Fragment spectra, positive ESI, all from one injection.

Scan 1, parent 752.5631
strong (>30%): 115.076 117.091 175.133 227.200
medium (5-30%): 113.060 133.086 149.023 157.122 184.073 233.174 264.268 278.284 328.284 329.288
Formula candidates: C43H79NO7P+, score 0.12; C43H78NO9+, score 0.09. Retention time: 48.9 min.

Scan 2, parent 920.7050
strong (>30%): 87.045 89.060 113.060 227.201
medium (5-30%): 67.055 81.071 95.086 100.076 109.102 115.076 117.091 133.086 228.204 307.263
Fragments with one fitting formula: 89.060 C4H9O2+, 87.045 C4H7O2+, 81.071 C6H9+, 67.055 C5H7+. Commonly read as 89.060 (polyethylene glycol unit), though other structures fit. Retention time: 49.0 min.

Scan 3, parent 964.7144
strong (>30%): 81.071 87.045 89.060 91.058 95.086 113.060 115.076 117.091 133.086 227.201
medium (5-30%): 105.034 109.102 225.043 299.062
Ion formula probably C48H102NO17+. This spectrum alone may not be enough to confirm it. Confidence 0.62. Retention time: 49.0 min.

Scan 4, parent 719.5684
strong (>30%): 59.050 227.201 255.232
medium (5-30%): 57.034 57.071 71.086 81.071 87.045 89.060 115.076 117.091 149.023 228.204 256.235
Ion formula probably C40H79O10+. This ion alone may not settle the call. Confidence 0.81. Retention time: 49.3 min.

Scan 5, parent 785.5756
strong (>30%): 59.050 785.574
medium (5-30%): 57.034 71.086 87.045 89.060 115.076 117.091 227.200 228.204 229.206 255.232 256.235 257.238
C42H82NaO11+; most likely C42H82O11 as [M+Na]+. No structure assigned. Likely class: Glycerolipids. This ion alone may not settle the call. Confidence 0.88. Retention time: 48.9 min.

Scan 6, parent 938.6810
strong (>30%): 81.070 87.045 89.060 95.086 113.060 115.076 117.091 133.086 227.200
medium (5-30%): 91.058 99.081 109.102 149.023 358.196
Fragments with one fitting formula: 89.060 C4H9O2+, 87.045 C4H7O2+, 81.070 C6H9+. Commonly read as 89.060 (polyethylene glycol unit), though other structures fit. Retention time: 49.1 min.

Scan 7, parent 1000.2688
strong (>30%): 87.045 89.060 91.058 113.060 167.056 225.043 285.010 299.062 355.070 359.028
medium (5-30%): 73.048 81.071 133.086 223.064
Fragments with one fitting formula: 89.060 C4H9O2+, 87.045 C4H7O2+, 81.071 C6H9+. Commonly read as 89.060 (polyethylene glycol unit), though other structures fit. Retention time: 49.3 min.

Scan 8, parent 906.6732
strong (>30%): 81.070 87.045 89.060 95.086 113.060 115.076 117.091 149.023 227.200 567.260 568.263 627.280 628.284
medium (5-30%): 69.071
Fragments with one fitting formula: 89.060 C4H9O2+, 87.045 C4H7O2+, 81.070 C6H9+, 69.071 C5H9+. Commonly read as 89.060 (polyethylene glycol unit), though other structures fit. Retention time: 49.0 min.

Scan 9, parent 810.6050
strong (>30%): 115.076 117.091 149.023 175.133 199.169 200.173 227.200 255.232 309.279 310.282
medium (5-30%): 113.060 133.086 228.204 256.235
Ion formula probably C46H85NO8P+. This spectrum alone may not be enough to confirm it. Confidence 0.66. Retention time: 49.3 min.

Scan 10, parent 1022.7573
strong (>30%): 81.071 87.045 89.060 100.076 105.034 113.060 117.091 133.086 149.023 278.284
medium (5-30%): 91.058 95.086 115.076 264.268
Ion formula probably C51H108NO18+. This spectrum alone may not be enough to confirm it. Confidence 0.57. Retention time: 49.3 min.

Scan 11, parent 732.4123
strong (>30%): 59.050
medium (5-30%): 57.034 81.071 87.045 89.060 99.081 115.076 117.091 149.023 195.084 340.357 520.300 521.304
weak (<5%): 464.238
Fragments with one fitting formula: 89.060 C4H9O2+, 87.045 C4H7O2+, 81.071 C6H9+, 59.050 C3H7O+, 57.034 C3H5O+. Retention time: 48.9 min.

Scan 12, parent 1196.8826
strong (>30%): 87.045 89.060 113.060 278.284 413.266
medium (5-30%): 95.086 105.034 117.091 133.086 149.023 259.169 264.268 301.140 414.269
Ion formula probably C60H126NO21+. This spectrum alone may not be enough to confirm it. Confidence 0.57. Retention time: 49.0 min.

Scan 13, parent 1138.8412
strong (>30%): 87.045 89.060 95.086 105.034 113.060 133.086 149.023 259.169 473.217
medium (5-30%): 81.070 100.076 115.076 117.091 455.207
Ion formula probably C57H120NO20+. This spectrum alone may not be enough to confirm it. Confidence 0.64. Retention time: 48.9 min.

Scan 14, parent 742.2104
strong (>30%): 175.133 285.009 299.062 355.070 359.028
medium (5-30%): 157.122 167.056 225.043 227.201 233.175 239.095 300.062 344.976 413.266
Reads as siloxane background ion. Confidence 0.95. Retention time: 49.2 min.

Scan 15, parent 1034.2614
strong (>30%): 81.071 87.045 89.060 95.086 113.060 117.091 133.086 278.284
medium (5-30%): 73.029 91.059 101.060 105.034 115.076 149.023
Fragments with one fitting formula: 89.060 C4H9O2+, 87.045 C4H7O2+, 81.071 C6H9+, 73.029 C3H5O2+. Commonly read as 89.060 (polyethylene glycol unit), though other structures fit. Retention time: 49.3 min.

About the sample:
Organism or sample type: Theonella swinhoei
Mass spectrometer: Q Exactive
Study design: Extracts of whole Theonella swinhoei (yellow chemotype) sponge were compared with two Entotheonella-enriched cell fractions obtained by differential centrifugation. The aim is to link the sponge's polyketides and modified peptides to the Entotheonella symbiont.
Strain: yellow chemotype
Study: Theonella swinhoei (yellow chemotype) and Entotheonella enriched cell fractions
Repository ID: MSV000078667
